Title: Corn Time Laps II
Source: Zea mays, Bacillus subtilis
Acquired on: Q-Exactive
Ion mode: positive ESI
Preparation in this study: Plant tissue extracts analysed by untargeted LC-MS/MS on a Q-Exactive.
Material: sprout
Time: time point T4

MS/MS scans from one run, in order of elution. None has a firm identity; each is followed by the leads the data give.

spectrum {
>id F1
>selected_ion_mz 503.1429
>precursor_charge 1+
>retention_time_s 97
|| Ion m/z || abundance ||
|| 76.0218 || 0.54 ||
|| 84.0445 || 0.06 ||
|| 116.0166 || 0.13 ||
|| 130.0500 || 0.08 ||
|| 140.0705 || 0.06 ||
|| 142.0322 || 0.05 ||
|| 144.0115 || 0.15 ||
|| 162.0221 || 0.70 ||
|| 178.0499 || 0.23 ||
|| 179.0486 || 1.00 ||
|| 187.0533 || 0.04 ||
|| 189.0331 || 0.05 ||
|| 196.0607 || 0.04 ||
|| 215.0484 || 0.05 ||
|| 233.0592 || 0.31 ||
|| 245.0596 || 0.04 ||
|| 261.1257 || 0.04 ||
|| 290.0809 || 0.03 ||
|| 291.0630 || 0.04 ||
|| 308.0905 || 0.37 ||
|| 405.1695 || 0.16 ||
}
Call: Low-mass fragments fit 130.0500 C5H8NO3+, 84.0445 C4H6NO+. No confident formula. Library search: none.

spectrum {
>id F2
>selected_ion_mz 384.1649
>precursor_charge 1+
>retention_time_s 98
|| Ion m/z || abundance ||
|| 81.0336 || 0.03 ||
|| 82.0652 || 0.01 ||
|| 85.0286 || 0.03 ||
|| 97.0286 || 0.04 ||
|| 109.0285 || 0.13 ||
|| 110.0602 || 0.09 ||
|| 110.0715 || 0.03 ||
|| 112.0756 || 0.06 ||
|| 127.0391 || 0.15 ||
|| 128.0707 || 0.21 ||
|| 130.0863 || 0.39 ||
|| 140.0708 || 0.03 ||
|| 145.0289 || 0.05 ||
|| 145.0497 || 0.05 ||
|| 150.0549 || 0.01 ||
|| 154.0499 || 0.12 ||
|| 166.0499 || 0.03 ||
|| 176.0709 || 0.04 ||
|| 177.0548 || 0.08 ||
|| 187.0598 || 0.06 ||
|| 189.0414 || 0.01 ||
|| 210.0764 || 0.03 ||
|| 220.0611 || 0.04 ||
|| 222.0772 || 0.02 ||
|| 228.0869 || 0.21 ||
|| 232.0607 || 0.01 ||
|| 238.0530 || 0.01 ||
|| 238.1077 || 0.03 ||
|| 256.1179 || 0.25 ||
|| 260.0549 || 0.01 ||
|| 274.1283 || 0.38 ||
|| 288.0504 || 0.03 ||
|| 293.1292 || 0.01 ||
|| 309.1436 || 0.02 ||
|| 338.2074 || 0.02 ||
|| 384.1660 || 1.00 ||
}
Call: Tentative formulas, best first: C18H26NO8+ (score 0.83, explains 100%). Assuming C18H26NO8+: assigned ions: 274.1283 C12H20NO6+, 256.1179 C12H18NO5+, 238.1077 C12H16NO4+, 228.0869 C10H14NO5+, 222.0772 C11H12NO4+, 220.0611 C11H10NO4+, 210.0764 C10H12NO4+, 187.0598 C8H11O5+, 177.0548 C10H9O3+, 176.0709 C10H10NO2+, 166.0499 C8H8NO3+, 154.0499 C7H8NO3+, 145.0497 C6H9O4+, 145.0289 C9H5O2+, 127.0391 C6H7O3+, 109.0285 C6H5O2+, 97.0286 C5H5O2+, 85.0286 C4H5O2+, 81.0336 C5H5O+. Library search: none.

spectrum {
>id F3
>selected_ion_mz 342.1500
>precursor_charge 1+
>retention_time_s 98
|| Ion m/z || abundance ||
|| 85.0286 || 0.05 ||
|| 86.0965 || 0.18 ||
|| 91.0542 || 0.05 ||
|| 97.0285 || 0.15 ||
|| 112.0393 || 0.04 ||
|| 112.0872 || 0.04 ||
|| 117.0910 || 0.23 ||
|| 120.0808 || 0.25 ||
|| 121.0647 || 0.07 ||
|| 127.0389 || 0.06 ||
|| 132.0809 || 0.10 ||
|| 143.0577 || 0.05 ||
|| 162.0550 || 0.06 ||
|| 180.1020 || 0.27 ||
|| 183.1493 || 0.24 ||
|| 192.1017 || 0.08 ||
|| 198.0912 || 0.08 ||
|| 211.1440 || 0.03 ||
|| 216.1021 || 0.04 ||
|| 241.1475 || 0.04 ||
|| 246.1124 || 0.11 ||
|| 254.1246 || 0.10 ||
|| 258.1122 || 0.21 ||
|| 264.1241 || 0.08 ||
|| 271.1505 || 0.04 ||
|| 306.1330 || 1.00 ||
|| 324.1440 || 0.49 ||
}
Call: Low-mass fragments fit 132.0809 C9H10N+, 127.0389 C6H7O3+, 120.0808 C8H10N+, 117.0910 C6H13O2+, 97.0285 C5H5O2+, 91.0542 C7H7+, 86.0965 C5H12N+. No confident formula. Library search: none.

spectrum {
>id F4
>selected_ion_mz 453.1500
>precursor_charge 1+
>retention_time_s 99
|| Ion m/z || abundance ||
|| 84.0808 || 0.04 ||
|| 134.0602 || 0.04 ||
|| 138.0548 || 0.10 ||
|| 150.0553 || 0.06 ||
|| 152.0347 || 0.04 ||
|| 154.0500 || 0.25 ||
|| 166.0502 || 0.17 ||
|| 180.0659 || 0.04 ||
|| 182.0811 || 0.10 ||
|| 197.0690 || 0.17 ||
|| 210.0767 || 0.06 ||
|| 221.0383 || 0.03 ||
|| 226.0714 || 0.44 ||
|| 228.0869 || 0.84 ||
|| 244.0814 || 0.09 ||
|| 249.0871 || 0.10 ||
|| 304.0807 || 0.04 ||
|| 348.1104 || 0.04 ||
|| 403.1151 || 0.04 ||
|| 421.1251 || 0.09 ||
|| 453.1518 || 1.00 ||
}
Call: Tentative composition C19H22N6NaO6+. Another ion of the same compound would help confirm this. Estimated probability 0.75.
Peak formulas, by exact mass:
453.1518 precursor
421.1251 C18H18N6NaO5+ (CH4O lost)
348.1104 C18H14N5O3+ (CH8NNaO3 lost)
197.0690 C10H10N2NaO+
182.0811 C9H12NO3+
180.0659 C9H10NO3+
166.0502 C8H8NO3+
154.0500 C7H8NO3+
152.0347 C7H6NO3+
150.0553 C8H8NO2+
138.0548 C7H8NO2+
134.0602 C8H8NO+
84.0808 C5H10N+

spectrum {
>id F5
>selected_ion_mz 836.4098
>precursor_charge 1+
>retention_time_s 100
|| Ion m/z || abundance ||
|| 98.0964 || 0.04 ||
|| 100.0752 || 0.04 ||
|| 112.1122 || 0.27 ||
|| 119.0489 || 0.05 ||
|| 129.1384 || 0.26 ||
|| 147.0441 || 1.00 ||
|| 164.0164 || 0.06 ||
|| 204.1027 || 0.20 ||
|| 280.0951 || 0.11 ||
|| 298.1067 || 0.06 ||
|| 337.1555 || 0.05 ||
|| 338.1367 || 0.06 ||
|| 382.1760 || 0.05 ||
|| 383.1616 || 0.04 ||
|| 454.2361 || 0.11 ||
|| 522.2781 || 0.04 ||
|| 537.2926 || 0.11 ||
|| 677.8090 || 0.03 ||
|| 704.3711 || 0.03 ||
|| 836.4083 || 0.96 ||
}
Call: Low-mass fragments fit 129.1384 C7H17N2+, 112.1122 C7H14N+. No confident formula. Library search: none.

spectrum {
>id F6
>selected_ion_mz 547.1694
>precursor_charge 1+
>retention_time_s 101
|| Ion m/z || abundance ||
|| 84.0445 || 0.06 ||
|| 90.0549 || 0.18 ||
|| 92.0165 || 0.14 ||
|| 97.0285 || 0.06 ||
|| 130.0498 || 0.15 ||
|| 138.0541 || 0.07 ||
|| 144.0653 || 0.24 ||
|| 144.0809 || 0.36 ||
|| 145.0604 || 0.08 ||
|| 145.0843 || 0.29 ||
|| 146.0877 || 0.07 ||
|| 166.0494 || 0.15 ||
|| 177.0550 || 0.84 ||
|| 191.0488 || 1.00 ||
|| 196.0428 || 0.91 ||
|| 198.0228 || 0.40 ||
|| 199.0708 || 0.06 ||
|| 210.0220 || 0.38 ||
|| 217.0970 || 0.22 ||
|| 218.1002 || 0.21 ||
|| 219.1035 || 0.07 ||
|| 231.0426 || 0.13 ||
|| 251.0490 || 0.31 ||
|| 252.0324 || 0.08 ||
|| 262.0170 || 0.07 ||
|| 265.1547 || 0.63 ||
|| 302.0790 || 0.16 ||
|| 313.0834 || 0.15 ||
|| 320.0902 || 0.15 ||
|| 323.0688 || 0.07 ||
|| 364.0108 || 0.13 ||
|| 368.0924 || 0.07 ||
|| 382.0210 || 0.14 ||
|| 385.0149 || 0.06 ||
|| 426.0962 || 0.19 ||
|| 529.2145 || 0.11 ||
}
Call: Tentative composition C21H31N4O11S+. Estimated probability 0.63.
Peak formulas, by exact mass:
426.0962 C17H20N3O8S+ (C4H11NO3 lost)
364.0108 C12H12O11S+•
323.0688 C14H15N2O5S+
265.1547 C14H21N2O3+
262.0170 C12H8NO4S+
252.0324 C11H10NO4S+
218.1002 C13H16NS+
217.0970 C12H13N2O2+
210.0220 C9H8NO3S+
199.0708 C8H11N2O4+
198.0228 C8H8NO3S+
196.0428 C9H10NO2S+
177.0550 C10H9O3+
166.0494 C8H8NO3+
145.0604 C5H9N2O3+
144.0809 C10H10N+
144.0653 C6H10NO3+
130.0498 C5H8NO3+
97.0285 C5H5O2+
92.0165 C2H6NOS+
90.0549 C3H8NO2+
84.0445 C4H6NO+

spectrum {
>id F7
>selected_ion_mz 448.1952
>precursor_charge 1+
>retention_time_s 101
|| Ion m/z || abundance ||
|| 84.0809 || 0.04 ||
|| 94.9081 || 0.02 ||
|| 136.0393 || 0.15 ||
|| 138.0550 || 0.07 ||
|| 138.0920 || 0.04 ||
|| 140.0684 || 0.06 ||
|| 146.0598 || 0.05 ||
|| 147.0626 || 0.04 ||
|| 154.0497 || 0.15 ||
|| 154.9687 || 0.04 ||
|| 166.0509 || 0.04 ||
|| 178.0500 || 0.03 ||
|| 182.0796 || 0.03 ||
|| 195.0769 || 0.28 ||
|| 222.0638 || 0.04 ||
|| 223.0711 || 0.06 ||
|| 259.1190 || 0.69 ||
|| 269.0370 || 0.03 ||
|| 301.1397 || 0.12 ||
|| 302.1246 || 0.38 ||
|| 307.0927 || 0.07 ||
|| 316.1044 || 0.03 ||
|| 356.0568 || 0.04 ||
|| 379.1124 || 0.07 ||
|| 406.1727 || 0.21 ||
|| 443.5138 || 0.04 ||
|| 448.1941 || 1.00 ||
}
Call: [M+H]+ of C19H25N7O6; best candidate, uncertain: NC1=NC2NCC(CNc3ccc(C(=O)NC(CCC(=O)O)C(=O)O)cc3)NC2C(=O)N1. Likely class: Carboxylic acids and derivatives. A better scan would help confirm this. Estimated probability 0.53.
Structure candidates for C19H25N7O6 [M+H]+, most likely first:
NC1=NC2NCC(CNc3ccc(C(=O)NC(CCC(=O)O)C(=O)O)cc3)NC2C(=O)N1 53%
not listed 47%
Peak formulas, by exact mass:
448.1941 precursor
406.1727 C18H24N5O6+ (CH2N2 lost)
316.1044 C14H14N5O4+ (C5H12N2O2 lost)
307.0927 C14H15N2O6+ (C5H11N5 lost)
302.1246 C14H16N5O3+ (C5H10N2O3 lost)
223.0711 C10H11N2O4+
195.0769 C9H11N2O3+
178.0500 C9H8NO3+
154.0497 C7H8NO3+
146.0598 C9H8NO+
138.0920 C8H12NO+
138.0550 C7H8NO2+
136.0393 C7H6NO2+
84.0809 C5H10N+

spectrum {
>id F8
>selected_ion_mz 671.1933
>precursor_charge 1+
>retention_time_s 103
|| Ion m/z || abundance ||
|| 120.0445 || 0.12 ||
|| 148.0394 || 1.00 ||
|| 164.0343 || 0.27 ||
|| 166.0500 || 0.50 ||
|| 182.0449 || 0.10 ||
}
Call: Tentative formulas, best first: C28H35N2O17+ (score 0.50, explains 100%). Assuming C28H35N2O17+: main product ions: 182.0449 C8H8NO4+, 166.0500 C8H8NO3+, 164.0343 C8H6NO3+, 148.0394 C8H6NO2+, 120.0445 C7H6NO+. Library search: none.

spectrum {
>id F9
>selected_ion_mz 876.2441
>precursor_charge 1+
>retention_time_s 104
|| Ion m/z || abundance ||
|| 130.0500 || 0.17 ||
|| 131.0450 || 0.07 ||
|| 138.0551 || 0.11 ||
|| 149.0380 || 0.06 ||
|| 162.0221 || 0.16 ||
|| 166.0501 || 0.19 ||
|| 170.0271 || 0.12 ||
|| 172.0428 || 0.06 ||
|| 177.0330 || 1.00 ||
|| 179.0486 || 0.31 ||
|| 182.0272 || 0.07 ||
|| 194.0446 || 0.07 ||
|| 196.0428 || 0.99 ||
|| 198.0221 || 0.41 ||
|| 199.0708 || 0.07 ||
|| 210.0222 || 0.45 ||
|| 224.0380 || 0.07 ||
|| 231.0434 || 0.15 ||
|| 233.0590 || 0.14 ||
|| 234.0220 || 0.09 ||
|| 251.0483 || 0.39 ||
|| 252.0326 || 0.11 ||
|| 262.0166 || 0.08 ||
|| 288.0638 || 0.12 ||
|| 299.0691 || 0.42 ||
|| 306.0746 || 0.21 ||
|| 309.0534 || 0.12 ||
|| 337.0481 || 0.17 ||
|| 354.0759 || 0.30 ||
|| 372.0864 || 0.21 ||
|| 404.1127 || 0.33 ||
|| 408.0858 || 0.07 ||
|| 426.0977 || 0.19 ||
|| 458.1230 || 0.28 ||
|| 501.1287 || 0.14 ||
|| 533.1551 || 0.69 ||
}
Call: Low-mass fragments fit 138.0551 C7H8NO2+, 130.0500 C5H8NO3+. No confident formula. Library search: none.

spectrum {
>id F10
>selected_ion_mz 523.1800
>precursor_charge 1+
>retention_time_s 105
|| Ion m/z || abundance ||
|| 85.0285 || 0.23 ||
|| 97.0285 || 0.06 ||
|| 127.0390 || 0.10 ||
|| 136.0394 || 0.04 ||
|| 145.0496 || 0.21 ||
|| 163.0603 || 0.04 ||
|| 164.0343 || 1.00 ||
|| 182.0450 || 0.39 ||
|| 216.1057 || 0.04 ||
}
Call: Likely DIBOA + O-Hex-Hex, O=C1C(OC2OC(CO)C(OC3OC(CO)C(O)C(O)C3O)C(O)C2O)Oc2ccccc2N1O or a close isomer (C20H27NO14, [M+NH4]+). Likely class: Benzoxazines. Estimated probability 0.89.
Structure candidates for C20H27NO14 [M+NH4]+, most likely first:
DIBOA + O-Hex-Hex, O=C1C(OC2OC(CO)C(OC3OC(CO)C(O)C(O)C3O)C(O)C2O)Oc2ccccc2N1O 36%
O=C1C(OC2OC(COC3OC(CO)C(O)C(O)C3O)C(O)C(O)C2O)Oc2ccccc2N1O (in silico) 3%
not listed 61%
Peak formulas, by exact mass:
182.0450 C8H8NO4+
164.0343 C8H6NO3+
145.0496 C6H9O4+
136.0394 C7H6NO2+
127.0390 C6H7O3+
97.0285 C5H5O2+
85.0285 C4H5O2+

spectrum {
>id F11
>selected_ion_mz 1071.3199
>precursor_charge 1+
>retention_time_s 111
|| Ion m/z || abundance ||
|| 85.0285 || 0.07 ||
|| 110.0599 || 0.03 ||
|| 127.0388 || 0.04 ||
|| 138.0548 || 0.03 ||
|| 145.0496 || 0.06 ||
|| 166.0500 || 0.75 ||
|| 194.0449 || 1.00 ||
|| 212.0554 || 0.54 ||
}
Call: C42H59N2O30+; most likely C21H29NO15 as [2M+H]+. No structure assigned. Another ion of the same compound would help confirm this. Estimated probability 0.78.
Peak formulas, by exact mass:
212.0554 C9H10NO5+
194.0449 C9H8NO4+
166.0500 C8H8NO3+
145.0496 C6H9O4+
85.0285 C4H5O2+

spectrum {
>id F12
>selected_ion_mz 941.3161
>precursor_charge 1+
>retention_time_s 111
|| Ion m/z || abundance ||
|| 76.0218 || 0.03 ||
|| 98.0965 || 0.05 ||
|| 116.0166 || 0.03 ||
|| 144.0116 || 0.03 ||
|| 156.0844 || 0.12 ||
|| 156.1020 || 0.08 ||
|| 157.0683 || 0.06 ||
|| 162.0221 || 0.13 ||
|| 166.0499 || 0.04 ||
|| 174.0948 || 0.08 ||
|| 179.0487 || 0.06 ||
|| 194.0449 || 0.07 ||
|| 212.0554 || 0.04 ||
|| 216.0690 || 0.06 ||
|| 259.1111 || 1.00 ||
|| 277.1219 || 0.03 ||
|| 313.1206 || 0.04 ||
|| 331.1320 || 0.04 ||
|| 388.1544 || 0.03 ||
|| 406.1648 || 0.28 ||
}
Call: Low-mass fragments fit 156.1020 C8H14NO2+, 98.0965 C6H12N+. No confident formula. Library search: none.

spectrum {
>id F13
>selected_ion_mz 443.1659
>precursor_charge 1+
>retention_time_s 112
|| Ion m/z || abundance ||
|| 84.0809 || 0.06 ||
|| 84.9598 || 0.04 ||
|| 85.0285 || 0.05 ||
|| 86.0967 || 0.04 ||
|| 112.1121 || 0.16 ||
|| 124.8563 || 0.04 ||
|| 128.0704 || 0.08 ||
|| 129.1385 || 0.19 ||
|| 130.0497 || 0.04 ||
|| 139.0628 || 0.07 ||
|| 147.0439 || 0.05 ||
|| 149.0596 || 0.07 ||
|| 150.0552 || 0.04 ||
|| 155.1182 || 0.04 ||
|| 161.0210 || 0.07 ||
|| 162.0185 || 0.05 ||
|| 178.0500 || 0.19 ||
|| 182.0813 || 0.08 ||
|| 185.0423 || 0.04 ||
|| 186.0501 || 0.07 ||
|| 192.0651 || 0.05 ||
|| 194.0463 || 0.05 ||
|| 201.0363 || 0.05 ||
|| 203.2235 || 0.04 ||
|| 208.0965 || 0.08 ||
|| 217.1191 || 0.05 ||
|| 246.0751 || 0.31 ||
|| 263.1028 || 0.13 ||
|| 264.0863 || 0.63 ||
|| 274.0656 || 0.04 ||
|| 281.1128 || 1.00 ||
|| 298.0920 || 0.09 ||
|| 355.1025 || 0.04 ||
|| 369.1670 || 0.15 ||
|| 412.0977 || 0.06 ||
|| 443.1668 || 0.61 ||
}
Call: Losses from the precursor: C2H2O3 to 369.1670, C6H10O5 to 281.1128, C6H12O6 to 263.1028. Tentative formulas, best first: C19H27N2O10+ (score 0.54, explains 90%). The first would be C19H26N2O10 as [M+H]+. Assuming C19H27N2O10+: main product ions: 369.1670 C17H25N2O7+, 355.1025 C16H19O9+, 298.0920 C13H16NO7+, 281.1128 C13H17N2O5+, 264.0863 C13H14NO5+, 263.1028 C13H15N2O4+, 246.0751 C13H12NO4+, 217.1191 C9H17N2O4+, 208.0965 C11H14NO3+, 201.0363 C3H9N2O8+, 192.0651 C10H10NO3+, 182.0813 C9H12NO3+, 178.0500 C9H8NO3+, 155.1182 C8H15N2O+, 149.0596 C9H9O2+, 147.0439 C9H7O2+, 129.1385 C7H17N2+, 128.0704 C6H10NO2+, 112.1121 C7H14N+, 86.0967 C5H12N+, 85.0285 C4H5O2+, 84.0809 C5H10N+. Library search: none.

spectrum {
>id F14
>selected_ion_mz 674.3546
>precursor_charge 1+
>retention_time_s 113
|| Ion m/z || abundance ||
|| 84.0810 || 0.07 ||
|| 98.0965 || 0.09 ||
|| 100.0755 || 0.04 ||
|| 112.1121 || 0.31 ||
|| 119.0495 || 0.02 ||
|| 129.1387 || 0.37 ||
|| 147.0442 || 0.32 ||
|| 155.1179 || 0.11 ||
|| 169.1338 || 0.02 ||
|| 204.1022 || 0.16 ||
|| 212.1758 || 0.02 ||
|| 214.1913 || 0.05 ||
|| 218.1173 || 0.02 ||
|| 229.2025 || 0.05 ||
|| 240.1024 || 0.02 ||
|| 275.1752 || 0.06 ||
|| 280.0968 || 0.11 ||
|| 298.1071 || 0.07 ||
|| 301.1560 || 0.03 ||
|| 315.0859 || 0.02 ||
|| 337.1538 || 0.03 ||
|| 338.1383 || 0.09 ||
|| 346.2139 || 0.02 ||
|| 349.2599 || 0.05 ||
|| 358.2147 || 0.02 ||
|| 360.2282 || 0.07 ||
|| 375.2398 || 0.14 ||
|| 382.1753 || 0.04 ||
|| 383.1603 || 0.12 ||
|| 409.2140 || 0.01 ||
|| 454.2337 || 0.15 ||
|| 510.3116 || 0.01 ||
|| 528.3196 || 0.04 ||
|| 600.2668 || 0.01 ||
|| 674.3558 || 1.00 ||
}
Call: C37H48N5O7+; most likely C37H47N5O7 as [M+H]+. No structure assigned. Estimated probability 0.76.
Peak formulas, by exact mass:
674.3558 precursor
510.3116 C33H40N3O2+ (C4H8N2O5 lost)
454.2337 C25H32N3O5+
409.2140 C24H29N2O4+
383.1603 C21H23N2O5+
382.1753 C21H24N3O4+
360.2282 C20H30N3O3+
338.1383 C20H20NO4+
337.1538 C20H21N2O3+
315.0859 C17H15O6+
301.1560 C17H21N2O3+
298.1071 C17H16NO4+
280.0968 C17H14NO3+
275.1752 C16H23N2O2+
240.1024 C15H14NO2+
229.2025 C11H25N4O+
218.1173 C13H16NO2+
214.1913 C11H24N3O+
212.1758 C11H22N3O+
204.1022 C12H14NO2+
169.1338 C9H17N2O+
155.1179 C8H15N2O+
147.0442 C9H7O2+
129.1387 C7H17N2+
119.0495 C8H7O+
112.1121 C7H14N+
100.0755 C5H10NO+
98.0965 C6H12N+
84.0810 C5H10N+

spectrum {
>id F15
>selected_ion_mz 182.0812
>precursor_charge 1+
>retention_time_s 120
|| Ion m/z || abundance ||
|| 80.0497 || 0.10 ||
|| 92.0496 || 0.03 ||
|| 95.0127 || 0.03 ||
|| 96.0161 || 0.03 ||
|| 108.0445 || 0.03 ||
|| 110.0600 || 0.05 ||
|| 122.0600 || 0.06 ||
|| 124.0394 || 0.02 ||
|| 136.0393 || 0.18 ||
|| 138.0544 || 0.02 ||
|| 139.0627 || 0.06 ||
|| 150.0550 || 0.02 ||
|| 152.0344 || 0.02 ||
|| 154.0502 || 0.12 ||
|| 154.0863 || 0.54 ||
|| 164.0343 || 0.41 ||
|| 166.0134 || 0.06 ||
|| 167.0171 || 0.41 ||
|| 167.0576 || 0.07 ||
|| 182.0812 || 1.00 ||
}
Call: C9H12NO3+; most likely C9H11NO3 as [M+H]+. No structure assigned. Estimated probability 0.84.
Structure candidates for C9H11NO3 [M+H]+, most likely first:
4-amino-2,5-dimethoxybenzaldehyde, COc1cc(C=O)c(OC)cc1N 5%
4-amino-2,6-dimethoxybenzaldehyde, COc1cc(N)cc(OC)c1C=O 4%
2-amino-4,5-dimethoxybenzaldehyde, COc1cc(N)c(C=O)cc1OC 4%
not listed 87%
Peak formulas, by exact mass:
182.0812 precursor
167.0576 C8H9NO3+•
154.0863 C8H12NO2+ (CO lost)
154.0502 C7H8NO3+ (C2H4 lost)
150.0550 C8H8NO2+ (CH4O lost)
139.0627 C7H9NO2+•
136.0393 C7H6NO2+ (C2H6O lost)
122.0600 C7H8NO+ (C2H4O2 lost)
110.0600 C6H8NO+ (C3H4O2 lost)
108.0445 C6H6NO+ (C3H6O2 lost)
95.0127 C5H3O2+ (C4H9NO lost)
92.0496 C6H6N+ (C3H6O3 lost)
80.0497 C5H6N+ (C4H6O3 lost)

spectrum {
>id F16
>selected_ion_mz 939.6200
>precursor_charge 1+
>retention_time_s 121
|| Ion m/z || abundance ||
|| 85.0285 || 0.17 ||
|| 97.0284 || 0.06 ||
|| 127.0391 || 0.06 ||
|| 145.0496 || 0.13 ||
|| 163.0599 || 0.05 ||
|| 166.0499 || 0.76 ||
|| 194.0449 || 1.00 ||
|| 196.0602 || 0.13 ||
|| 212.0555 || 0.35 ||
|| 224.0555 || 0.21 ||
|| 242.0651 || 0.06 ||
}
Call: Low-mass fragments fit 127.0391 C6H7O3+, 97.0284 C5H5O2+, 85.0285 C4H5O2+. No confident formula. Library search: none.
